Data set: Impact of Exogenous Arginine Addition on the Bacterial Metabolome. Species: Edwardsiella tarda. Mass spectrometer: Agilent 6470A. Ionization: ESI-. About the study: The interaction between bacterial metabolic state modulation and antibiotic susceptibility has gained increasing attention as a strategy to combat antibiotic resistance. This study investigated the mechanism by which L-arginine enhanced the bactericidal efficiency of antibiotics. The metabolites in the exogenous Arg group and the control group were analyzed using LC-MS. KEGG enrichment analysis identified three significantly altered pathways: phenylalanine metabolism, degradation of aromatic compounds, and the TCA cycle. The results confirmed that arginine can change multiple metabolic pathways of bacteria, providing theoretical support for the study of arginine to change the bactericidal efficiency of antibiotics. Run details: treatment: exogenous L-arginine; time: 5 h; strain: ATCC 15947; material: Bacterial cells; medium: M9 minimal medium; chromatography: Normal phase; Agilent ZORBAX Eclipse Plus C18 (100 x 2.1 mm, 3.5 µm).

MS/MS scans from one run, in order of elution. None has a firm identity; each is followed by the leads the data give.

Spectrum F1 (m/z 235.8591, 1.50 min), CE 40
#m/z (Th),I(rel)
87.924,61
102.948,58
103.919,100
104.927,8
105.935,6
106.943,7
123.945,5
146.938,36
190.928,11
Reads as inorganic or metal-containing ion. The spectrum may be mixed.

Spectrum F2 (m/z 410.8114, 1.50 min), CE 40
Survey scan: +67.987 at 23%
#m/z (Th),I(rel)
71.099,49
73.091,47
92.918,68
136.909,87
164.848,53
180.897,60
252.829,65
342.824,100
Reads as inorganic or metal-containing ion.

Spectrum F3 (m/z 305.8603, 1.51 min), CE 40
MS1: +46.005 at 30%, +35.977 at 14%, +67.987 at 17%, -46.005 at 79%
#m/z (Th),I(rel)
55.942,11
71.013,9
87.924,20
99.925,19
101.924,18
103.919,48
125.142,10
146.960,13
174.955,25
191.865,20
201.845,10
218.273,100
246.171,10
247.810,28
Reads as inorganic or metal-containing ion.

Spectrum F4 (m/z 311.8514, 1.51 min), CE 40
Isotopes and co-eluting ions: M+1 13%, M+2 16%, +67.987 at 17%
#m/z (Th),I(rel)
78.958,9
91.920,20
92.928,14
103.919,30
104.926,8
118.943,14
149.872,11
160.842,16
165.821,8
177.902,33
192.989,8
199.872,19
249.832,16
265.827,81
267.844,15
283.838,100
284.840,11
Reads as inorganic or metal-containing ion.

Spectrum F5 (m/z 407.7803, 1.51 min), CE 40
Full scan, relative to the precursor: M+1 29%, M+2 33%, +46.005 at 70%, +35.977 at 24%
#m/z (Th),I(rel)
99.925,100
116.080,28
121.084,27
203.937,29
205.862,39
Reads as inorganic or metal-containing ion.

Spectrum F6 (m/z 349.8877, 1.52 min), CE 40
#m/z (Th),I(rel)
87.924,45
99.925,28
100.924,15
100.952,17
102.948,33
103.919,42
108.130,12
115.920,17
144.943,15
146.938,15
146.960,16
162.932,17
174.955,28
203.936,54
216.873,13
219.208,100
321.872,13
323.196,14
Reads as inorganic or metal-containing ion. The spectrum may be mixed.

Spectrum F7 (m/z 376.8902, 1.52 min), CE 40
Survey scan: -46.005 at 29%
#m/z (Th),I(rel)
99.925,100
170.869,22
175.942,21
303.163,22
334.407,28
Reads as inorganic or metal-containing ion.

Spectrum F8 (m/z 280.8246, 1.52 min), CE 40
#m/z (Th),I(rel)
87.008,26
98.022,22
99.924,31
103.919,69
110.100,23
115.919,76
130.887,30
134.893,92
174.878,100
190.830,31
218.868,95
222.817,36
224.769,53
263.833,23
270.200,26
Reads as inorganic or metal-containing ion. The spectrum may be mixed.
